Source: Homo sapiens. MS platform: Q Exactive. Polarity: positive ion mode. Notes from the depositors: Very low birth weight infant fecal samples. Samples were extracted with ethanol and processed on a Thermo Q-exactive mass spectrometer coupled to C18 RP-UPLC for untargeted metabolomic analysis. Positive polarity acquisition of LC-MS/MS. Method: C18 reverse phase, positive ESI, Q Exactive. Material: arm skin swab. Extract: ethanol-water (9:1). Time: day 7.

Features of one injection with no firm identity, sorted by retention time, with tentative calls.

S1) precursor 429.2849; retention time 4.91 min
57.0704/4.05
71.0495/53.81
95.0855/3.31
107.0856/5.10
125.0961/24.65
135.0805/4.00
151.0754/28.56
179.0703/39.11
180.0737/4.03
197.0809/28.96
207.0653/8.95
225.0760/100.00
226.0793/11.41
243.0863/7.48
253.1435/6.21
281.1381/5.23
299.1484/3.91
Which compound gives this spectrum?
Ion C23H41O7+, likely [M+H]+ of C23H40O7; structure open. Estimated probability 0.89.
Annotated peaks: m/z 57.0704 C4H9+; m/z 71.0495 C4H7O+; m/z 107.0856 C8H11+; m/z 135.0805 C9H11O+; m/z 151.0754 C9H11O2+; m/z 179.0703 C10H11O3+; m/z 197.0809 C10H13O4+; m/z 207.0653 C11H11O4+; m/z 225.0760 C11H13O5+; m/z 243.0863 C11H15O6+; m/z 253.1435 C14H21O4+

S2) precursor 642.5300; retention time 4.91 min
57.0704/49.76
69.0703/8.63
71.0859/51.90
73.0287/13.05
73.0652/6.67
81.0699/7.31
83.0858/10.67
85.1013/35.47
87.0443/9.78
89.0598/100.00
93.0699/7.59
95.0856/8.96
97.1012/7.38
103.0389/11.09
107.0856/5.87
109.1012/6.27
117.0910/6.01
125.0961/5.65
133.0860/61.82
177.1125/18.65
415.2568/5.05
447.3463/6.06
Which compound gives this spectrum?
Best ion formula, uncertain: C37H72NO7+. This spectrum alone may not be enough to confirm it. Estimated probability 0.54.
Annotated peaks: m/z 57.0704 C4H9+; m/z 69.0703 C5H9+; m/z 71.0859 C5H11+; m/z 73.0287 C3H5O2+; m/z 73.0652 C4H9O+; m/z 81.0699 C6H9+; m/z 83.0858 C6H11+; m/z 85.1013 C6H13+; m/z 87.0443 C4H7O2+; m/z 93.0699 C7H9+; m/z 95.0856 C7H11+; m/z 97.1012 C7H13+; m/z 103.0389 C4H7O3+; m/z 107.0856 C8H11+; m/z 109.1012 C8H13+; m/z 117.0910 C6H13O2+

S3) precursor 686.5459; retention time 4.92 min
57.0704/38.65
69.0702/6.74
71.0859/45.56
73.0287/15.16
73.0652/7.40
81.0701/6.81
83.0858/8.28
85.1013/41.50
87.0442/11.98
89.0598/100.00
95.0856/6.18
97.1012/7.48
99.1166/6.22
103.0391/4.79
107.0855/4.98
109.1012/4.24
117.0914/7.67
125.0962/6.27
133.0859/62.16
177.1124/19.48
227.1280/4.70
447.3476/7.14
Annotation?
[M+NH4]+ of C35H72O11; a weak lead is CCCCCCCCCCCCCCCOCCOCCOCCOCCOCCOCCOCCOCCOCCOCCO or something close to it. Likely class: Organooxygen compounds. Estimated probability 0.53.
Annotated peaks: m/z 57.0704 C4H9+; m/z 69.0702 C5H9+; m/z 71.0859 C5H11+; m/z 73.0287 C3H5O2+; m/z 73.0652 C4H9O+; m/z 81.0701 C6H9+; m/z 83.0858 C6H11+; m/z 85.1013 C6H13+; m/z 87.0442 C4H7O2+; m/z 89.0598 C4H9O2+; m/z 95.0856 C7H11+; m/z 97.1012 C7H13+; m/z 99.1166 C7H15+; m/z 103.0391 C4H7O3+; m/z 107.0855 C8H11+; m/z 109.1012 C8H13+; m/z 117.0914 C6H13O2+; m/z 133.0859 C6H13O3+; m/z 177.1124 C8H17O4+; m/z 227.1280 C12H19O4+
Structure candidates for C35H72O11 [M+NH4]+, most likely first: 0.40 CCCCCCCCCCCCCCCOCCOCCOCCOCCOCCOCCOCCOCCOCCOCCO; 0.60 not listed

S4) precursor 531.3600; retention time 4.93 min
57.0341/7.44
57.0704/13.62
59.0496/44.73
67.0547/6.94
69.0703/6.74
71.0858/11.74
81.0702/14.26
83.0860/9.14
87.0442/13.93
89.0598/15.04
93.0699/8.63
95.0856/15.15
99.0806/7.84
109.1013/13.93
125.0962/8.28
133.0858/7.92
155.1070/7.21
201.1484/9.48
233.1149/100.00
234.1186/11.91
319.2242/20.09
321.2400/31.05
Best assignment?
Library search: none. Formula: undetermined. Low-mass fragments fit 109.1013 C8H13+, 95.0856 C7H11+, 93.0699 C7H9+, 89.0598 C4H9O2+, 87.0442 C4H7O2+, 83.0860 C6H11+, 81.0702 C6H9+, 71.0858 C5H11+, 69.0703 C5H9+, 67.0547 C5H7+, 59.0496 C3H7O+, 57.0704 C4H9+, 57.0341 C3H5O+. Commonly read as 89.0598 (polyethylene glycol unit), though other structures fit.

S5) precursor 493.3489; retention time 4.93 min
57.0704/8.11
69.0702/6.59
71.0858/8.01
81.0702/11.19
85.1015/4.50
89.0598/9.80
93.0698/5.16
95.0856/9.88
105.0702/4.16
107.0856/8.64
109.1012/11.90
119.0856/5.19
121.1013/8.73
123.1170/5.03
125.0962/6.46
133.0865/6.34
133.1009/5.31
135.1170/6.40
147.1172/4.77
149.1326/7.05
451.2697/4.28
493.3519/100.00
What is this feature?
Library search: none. Tentative formulas, best first: C29H49O6+, score 0.40. Low-mass fragments fit 149.1326 C11H17+, 147.1172 C11H15+, 135.1170 C10H15+, 133.1009 C10H13+, 133.0865 C6H13O3+, 123.1170 C9H15+, 121.1013 C9H13+, 119.0856 C9H11+, 109.1012 C8H13+, 107.0856 C8H11+, 105.0702 C8H9+, 95.0856 C7H11+, 93.0698 C7H9+, 89.0598 C4H9O2+, 85.1015 C6H13+, 81.0702 C6H9+, 71.0858 C5H11+, 69.0702 C5H9+, 57.0704 C4H9+. Commonly read as 133.0865 (polyethylene glycol unit), 89.0598 (polyethylene glycol unit), though other structures fit.

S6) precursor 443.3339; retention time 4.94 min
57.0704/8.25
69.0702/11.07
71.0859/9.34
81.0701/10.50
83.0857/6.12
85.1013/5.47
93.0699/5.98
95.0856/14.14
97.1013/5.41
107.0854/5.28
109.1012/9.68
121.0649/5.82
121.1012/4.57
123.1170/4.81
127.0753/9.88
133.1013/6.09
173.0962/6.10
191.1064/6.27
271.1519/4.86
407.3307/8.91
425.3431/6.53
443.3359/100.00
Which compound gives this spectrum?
Best ion formula, uncertain: C23H48NaO6+. This ion alone may not settle the call. Estimated probability 0.57.
Annotated peaks: m/z 57.0704 C4H9+; m/z 69.0702 C5H9+; m/z 71.0859 C5H11+; m/z 81.0701 C6H9+; m/z 83.0857 C6H11+; m/z 85.1013 C6H13+; m/z 93.0699 C7H9+; m/z 95.0856 C7H11+; m/z 97.1013 C7H13+; m/z 107.0854 C8H11+; m/z 109.1012 C8H13+; m/z 121.0649 C8H9O+; m/z 121.1012 C9H13+; m/z 123.1170 C9H15+; m/z 127.0753 C7H11O2+; m/z 133.1013 C10H13+; m/z 271.1519 C12H24NaO5+; m/z 443.3359 precursor

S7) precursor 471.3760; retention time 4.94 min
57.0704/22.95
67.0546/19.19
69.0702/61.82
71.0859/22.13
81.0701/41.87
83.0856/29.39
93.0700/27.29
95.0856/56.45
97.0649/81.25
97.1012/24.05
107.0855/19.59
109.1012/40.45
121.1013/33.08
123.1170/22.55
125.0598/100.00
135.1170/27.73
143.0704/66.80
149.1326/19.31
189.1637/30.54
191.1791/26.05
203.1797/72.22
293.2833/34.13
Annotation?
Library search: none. Tentative formulas, best first: C26H51N2O5+, score 0.21. Low-mass fragments fit 149.1326 C11H17+, 135.1170 C10H15+, 123.1170 C9H15+, 121.1013 C9H13+, 109.1012 C8H13+, 107.0855 C8H11+, 97.1012 C7H13+, 95.0856 C7H11+, 93.0700 C7H9+, 83.0856 C6H11+, 81.0701 C6H9+, 71.0859 C5H11+, 69.0702 C5H9+, 67.0546 C5H7+, 57.0704 C4H9+.

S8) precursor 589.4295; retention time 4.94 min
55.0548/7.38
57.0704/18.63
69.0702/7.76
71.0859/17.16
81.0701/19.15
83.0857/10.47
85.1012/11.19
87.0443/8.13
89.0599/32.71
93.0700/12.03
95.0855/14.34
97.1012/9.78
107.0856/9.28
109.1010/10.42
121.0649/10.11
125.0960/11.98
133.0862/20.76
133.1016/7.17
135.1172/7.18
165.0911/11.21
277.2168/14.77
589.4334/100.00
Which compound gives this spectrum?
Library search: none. Tentative formulas, best first: C32H61O9+, score 0.45. Low-mass fragments fit 135.1172 C10H15+, 133.1016 C10H13+, 109.1010 C8H13+, 107.0856 C8H11+, 97.1012 C7H13+, 95.0855 C7H11+, 93.0700 C7H9+, 89.0599 C4H9O2+, 87.0443 C4H7O2+, 85.1012 C6H13+, 83.0857 C6H11+, 81.0701 C6H9+, 71.0859 C5H11+, 69.0702 C5H9+, 57.0704 C4H9+, 55.0548 C4H7+. Commonly read as 89.0599 (polyethylene glycol unit), though other structures fit.

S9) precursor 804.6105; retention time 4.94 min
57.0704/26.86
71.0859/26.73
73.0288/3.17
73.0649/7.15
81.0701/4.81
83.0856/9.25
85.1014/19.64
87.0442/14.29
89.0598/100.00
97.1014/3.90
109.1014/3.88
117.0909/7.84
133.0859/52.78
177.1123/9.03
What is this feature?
[M+NH4]+ of C40H82O14; a weak lead is CCCCCCCCCCCCCCOCCOCCOCCOCCOCCOCCOCCOCCOCCOCCOCCOCCOCCO or something close to it. Likely class: Organooxygen compounds. Estimated probability 0.51.
Annotated peaks: m/z 57.0704 C4H9+; m/z 71.0859 C5H11+; m/z 73.0649 C4H9O+; m/z 81.0701 C6H9+; m/z 83.0856 C6H11+; m/z 85.1014 C6H13+; m/z 87.0442 C4H7O2+; m/z 89.0598 C4H9O2+; m/z 117.0909 C6H13O2+; m/z 133.0859 C6H13O3+; m/z 177.1123 C8H17O4+
Structure candidates for C40H82O14 [M+NH4]+, most likely first: 0.37 CCCCCCCCCCCCCCOCCOCCOCCOCCOCCOCCOCCOCCOCCOCCOCCOCCOCCO; 0.63 not listed

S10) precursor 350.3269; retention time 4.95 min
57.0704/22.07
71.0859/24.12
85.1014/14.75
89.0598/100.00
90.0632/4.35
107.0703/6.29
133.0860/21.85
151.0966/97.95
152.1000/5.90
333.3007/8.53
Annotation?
[M+NH4]+ of C19H40O4; a weak lead is 2-[2-(2-tridecoxyethoxy)ethoxy]ethanol, CCCCCCCCCCCCCOCCOCCOCCO or something close to it. Likely class: Organooxygen compounds. Estimated probability 0.59.
Annotated peaks: m/z 57.0704 C4H9+; m/z 71.0859 C5H11+; m/z 85.1014 C6H13+; m/z 107.0703 C4H11O3+; m/z 151.0966 C6H15O4+; m/z 333.3007 C19H41O4+
Structure candidates for C19H40O4 [M+NH4]+, most likely first: 0.59 2-[2-(2-tridecoxyethoxy)ethoxy]ethanol, CCCCCCCCCCCCCOCCOCCOCCO; 0.07 2-[2-[2-(11-methyldodecoxy)ethoxy]ethoxy]ethanol, CC(C)CCCCCCCCCCOCCOCCOCCO; 0.34 not listed

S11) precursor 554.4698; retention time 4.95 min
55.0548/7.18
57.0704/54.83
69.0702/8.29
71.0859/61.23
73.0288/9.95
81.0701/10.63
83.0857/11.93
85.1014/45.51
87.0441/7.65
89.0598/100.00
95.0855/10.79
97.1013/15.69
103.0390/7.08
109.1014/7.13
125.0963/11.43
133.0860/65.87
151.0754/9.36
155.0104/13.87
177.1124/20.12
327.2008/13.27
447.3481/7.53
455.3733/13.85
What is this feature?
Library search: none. Formula: undetermined. Low-mass fragments fit 109.1014 C8H13+, 103.0390 C4H7O3+, 97.1013 C7H13+, 95.0855 C7H11+, 89.0598 C4H9O2+, 87.0441 C4H7O2+, 85.1014 C6H13+, 83.0857 C6H11+, 81.0701 C6H9+, 73.0288 C3H5O2+, 71.0859 C5H11+, 69.0702 C5H9+, 57.0704 C4H9+, 55.0548 C4H7+. Commonly read as 89.0598 (polyethylene glycol unit), though other structures fit.

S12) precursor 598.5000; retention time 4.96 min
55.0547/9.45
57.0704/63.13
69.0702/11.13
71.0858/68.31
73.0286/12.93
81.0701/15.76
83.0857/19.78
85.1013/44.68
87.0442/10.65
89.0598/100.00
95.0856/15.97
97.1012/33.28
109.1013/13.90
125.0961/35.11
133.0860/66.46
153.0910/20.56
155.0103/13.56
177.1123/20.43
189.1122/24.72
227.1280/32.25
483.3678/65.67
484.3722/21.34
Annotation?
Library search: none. Formula: undetermined. Low-mass fragments fit 109.1013 C8H13+, 97.1012 C7H13+, 95.0856 C7H11+, 89.0598 C4H9O2+, 87.0442 C4H7O2+, 85.1013 C6H13+, 83.0857 C6H11+, 81.0701 C6H9+, 73.0286 C3H5O2+, 71.0858 C5H11+, 69.0702 C5H9+, 57.0704 C4H9+, 55.0547 C4H7+. Commonly read as 89.0598 (polyethylene glycol unit), though other structures fit.

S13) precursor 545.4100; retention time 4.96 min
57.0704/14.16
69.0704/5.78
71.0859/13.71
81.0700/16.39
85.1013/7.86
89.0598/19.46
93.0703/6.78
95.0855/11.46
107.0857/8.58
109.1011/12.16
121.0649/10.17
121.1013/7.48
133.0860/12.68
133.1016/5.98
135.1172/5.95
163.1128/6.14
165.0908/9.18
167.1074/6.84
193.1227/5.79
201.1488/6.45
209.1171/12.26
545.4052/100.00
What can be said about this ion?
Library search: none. Formula: undetermined. Low-mass fragments fit 163.1128 C11H15O+, 135.1172 C10H15+, 133.1016 C10H13+, 121.1013 C9H13+, 109.1011 C8H13+, 107.0857 C8H11+, 95.0855 C7H11+, 93.0703 C7H9+, 89.0598 C4H9O2+, 85.1013 C6H13+, 81.0700 C6H9+, 71.0859 C5H11+, 69.0704 C5H9+, 57.0704 C4H9+. Commonly read as 89.0598 (polyethylene glycol unit), though other structures fit.

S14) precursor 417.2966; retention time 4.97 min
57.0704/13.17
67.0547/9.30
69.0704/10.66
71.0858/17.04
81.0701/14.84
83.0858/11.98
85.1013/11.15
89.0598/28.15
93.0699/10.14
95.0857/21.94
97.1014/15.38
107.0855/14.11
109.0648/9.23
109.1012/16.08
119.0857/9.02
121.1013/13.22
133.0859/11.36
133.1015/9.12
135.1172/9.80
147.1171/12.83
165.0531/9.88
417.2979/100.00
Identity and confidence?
Ion C24H42NaO4+, likely [M+Na]+ of C24H42O4; structure open. Estimated probability 0.75.
Annotated peaks: m/z 57.0704 C4H9+; m/z 67.0547 C5H7+; m/z 69.0704 C5H9+; m/z 71.0858 C5H11+; m/z 81.0701 C6H9+; m/z 83.0858 C6H11+; m/z 85.1013 C6H13+; m/z 93.0699 C7H9+; m/z 95.0857 C7H11+; m/z 97.1014 C7H13+; m/z 107.0855 C8H11+; m/z 109.0648 C7H9O+; m/z 109.1012 C8H13+; m/z 119.0857 C9H11+; m/z 121.1013 C9H13+; m/z 133.1015 C10H13+; m/z 135.1172 C10H15+; m/z 147.1171 C11H15+; m/z 165.0531 C7H10NaO3+; m/z 417.2979 precursor

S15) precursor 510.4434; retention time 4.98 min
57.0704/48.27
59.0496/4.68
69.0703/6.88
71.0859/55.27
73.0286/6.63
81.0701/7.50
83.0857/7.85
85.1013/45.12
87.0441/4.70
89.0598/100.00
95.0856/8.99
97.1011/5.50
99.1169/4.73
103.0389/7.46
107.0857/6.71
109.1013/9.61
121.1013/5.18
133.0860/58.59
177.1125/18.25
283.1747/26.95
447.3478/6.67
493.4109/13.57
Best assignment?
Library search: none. Formula: undetermined. Low-mass fragments fit 121.1013 C9H13+, 109.1013 C8H13+, 107.0857 C8H11+, 103.0389 C4H7O3+, 97.1011 C7H13+, 95.0856 C7H11+, 89.0598 C4H9O2+, 85.1013 C6H13+, 83.0857 C6H11+, 81.0701 C6H9+, 73.0286 C3H5O2+, 71.0859 C5H11+, 69.0703 C5H9+, 57.0704 C4H9+. Commonly read as 89.0598 (polyethylene glycol unit), though other structures fit.

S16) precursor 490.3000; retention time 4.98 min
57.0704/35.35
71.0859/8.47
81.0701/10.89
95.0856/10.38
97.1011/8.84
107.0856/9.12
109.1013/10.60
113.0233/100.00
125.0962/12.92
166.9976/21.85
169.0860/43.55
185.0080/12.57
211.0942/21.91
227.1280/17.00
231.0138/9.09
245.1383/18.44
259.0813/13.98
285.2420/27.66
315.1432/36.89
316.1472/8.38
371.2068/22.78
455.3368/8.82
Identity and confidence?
Ion C24H44NO9+, likely [M+NH4]+ of C24H40O9; structure open. This scan alone may not settle the call. Estimated probability 0.86.
Annotated peaks: m/z 57.0704 C4H9+; m/z 71.0859 C5H11+; m/z 81.0701 C6H9+; m/z 95.0856 C7H11+; m/z 97.1011 C7H13+; m/z 107.0856 C8H11+; m/z 109.1013 C8H13+; m/z 113.0233 C5H5O3+; m/z 169.0860 C9H13O3+; m/z 185.0080 C7H5O6+; m/z 227.1280 C12H19O4+; m/z 231.0138 C8H7O8+; m/z 245.1383 C12H21O5+; m/z 259.0813 C11H15O7+; m/z 285.2420 C17H33O3+; m/z 315.1432 C15H23O7+; m/z 371.2068 C19H31O7+

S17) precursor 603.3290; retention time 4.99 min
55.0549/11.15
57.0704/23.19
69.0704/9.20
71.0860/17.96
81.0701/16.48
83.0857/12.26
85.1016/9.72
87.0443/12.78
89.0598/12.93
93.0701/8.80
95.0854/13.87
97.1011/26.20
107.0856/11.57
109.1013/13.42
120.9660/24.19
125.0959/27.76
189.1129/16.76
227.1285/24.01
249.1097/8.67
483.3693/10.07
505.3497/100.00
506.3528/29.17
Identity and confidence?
A weak lead: PA 25:1;O2, C28H53O10P, [M+Na]+. This ion alone may not settle the call. Estimated probability 0.55.
Annotated peaks: m/z 55.0549 C4H7+; m/z 57.0704 C4H9+; m/z 69.0704 C5H9+; m/z 71.0860 C5H11+; m/z 81.0701 C6H9+; m/z 83.0857 C6H11+; m/z 85.1016 C6H13+; m/z 87.0443 C4H7O2+; m/z 89.0598 C4H9O2+; m/z 93.0701 C7H9+; m/z 95.0854 C7H11+; m/z 97.1011 C7H13+; m/z 107.0856 C8H11+; m/z 109.1013 C8H13+; m/z 189.1129 C9H17O4+; m/z 227.1285 C12H19O4+; m/z 249.1097 C12H18NaO4+; m/z 505.3497 C28H50NaO6+

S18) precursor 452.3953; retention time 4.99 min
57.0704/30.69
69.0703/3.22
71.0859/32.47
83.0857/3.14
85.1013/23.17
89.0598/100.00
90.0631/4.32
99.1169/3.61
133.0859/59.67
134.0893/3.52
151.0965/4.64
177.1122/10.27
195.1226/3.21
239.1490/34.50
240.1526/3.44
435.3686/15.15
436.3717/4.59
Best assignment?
[M+NH4]+ of C24H50O6; a weak lead is CCCCCCCCCCCCCCOCCOCCOCCOCCOCCO or something close to it. Likely class: Organooxygen compounds. Estimated probability 0.55.
Annotated peaks: m/z 57.0704 C4H9+; m/z 71.0859 C5H11+; m/z 85.1013 C6H13+; m/z 151.0965 C6H15O4+; m/z 239.1490 C10H23O6+; m/z 435.3686 C24H51O6+
Structure candidates for C24H50O6 [M+NH4]+, most likely first: 0.55 CCCCCCCCCCCCCCOCCOCCOCCOCCOCCO; 0.45 not listed

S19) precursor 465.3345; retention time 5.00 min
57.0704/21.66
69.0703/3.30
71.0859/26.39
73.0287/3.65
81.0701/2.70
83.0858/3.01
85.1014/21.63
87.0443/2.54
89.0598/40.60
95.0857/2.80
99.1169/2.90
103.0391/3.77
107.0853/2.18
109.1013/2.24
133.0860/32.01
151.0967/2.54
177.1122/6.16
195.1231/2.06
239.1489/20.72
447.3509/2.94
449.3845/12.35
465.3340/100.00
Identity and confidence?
Best ion formula, uncertain: C29H46NaO3+. This ion alone may not settle the call. Estimated probability 0.85.
Annotated peaks: m/z 57.0704 C4H9+; m/z 69.0703 C5H9+; m/z 71.0859 C5H11+; m/z 73.0287 C3H5O2+; m/z 81.0701 C6H9+; m/z 83.0858 C6H11+; m/z 85.1014 C6H13+; m/z 87.0443 C4H7O2+; m/z 95.0857 C7H11+; m/z 99.1169 C7H15+; m/z 103.0391 C4H7O3+; m/z 107.0853 C8H11+; m/z 109.1013 C8H13+; m/z 465.3340 precursor

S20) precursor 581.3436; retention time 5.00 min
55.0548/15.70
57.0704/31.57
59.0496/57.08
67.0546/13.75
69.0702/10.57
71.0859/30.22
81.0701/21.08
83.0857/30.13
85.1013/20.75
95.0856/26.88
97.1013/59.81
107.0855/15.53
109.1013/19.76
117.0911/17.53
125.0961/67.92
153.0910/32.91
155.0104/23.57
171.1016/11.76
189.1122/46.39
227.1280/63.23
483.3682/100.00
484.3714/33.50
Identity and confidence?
Likely the lipid PA 25:1;O2 (C28H53O10P, [M+H]+). Estimated probability 0.85.
Annotated peaks: m/z 55.0548 C4H7+; m/z 57.0704 C4H9+; m/z 59.0496 C3H7O+; m/z 67.0546 C5H7+; m/z 69.0702 C5H9+; m/z 71.0859 C5H11+; m/z 81.0701 C6H9+; m/z 83.0857 C6H11+; m/z 85.1013 C6H13+; m/z 95.0856 C7H11+; m/z 97.1013 C7H13+; m/z 107.0855 C8H11+; m/z 109.1013 C8H13+; m/z 117.0911 C6H13O2+; m/z 153.0910 C9H13O2+; m/z 155.0104 C3H8O5P+; m/z 171.1016 C9H15O3+; m/z 189.1122 C9H17O4+; m/z 227.1280 C12H19O4+; m/z 483.3682 C28H51O6+

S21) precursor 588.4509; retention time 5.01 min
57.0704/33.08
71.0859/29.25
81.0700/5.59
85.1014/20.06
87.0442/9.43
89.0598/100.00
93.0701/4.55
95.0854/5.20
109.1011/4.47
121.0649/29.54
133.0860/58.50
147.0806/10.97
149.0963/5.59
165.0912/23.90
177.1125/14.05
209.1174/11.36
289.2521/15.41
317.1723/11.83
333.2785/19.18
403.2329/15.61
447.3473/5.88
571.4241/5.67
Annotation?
[M+NH4]+ of C32H58O8; a weak lead is CCCCCCCCCCCCc1ccc(OCCOCCOCCOCCOCCOCCOCCO)cc1 or something close to it. Estimated probability 0.52.
Annotated peaks: m/z 57.0704 C4H9+; m/z 71.0859 C5H11+; m/z 81.0700 C6H9+; m/z 85.1014 C6H13+; m/z 87.0442 C4H7O2+; m/z 93.0701 C7H9+; m/z 95.0854 C7H11+; m/z 109.1011 C8H13+; m/z 121.0649 C8H9O+; m/z 147.0806 C10H11O+; m/z 149.0963 C10H13O+; m/z 165.0912 C10H13O2+; m/z 209.1174 C12H17O3+; m/z 289.2521 C20H33O+; m/z 403.2329 C20H35O8+; m/z 571.4241 C32H59O8+
Structure candidates for C32H58O8 [M+NH4]+, most likely first: 0.09 CCCCCCCCCCCCc1ccc(OCCOCCOCCOCCOCCOCCOCCO)cc1; 0.03 CCCCCCCCCCC(C)c1ccc(OCCOCCOCCOCCOCCOCCOCCO)cc1 (in silico); 0.88 not listed

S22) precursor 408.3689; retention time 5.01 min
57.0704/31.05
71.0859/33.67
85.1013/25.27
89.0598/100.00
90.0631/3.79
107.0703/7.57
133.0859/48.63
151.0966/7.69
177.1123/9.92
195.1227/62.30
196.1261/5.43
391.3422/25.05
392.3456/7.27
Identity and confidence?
[M+NH4]+ of C22H46O5; a weak lead is 2-[2-[2-(2-tetradecoxyethoxy)ethoxy]ethoxy]ethanol, CCCCCCCCCCCCCCOCCOCCOCCOCCO or something close to it. Estimated probability 0.69.
Annotated peaks: m/z 57.0704 C4H9+; m/z 71.0859 C5H11+; m/z 85.1013 C6H13+; m/z 107.0703 C4H11O3+; m/z 151.0966 C6H15O4+; m/z 195.1227 C8H19O5+; m/z 391.3422 C22H47O5+
Structure candidates for C22H46O5 [M+NH4]+, most likely first: 0.69 2-[2-[2-(2-tetradecoxyethoxy)ethoxy]ethoxy]ethanol, CCCCCCCCCCCCCCOCCOCCOCCOCCO; 0.31 not listed
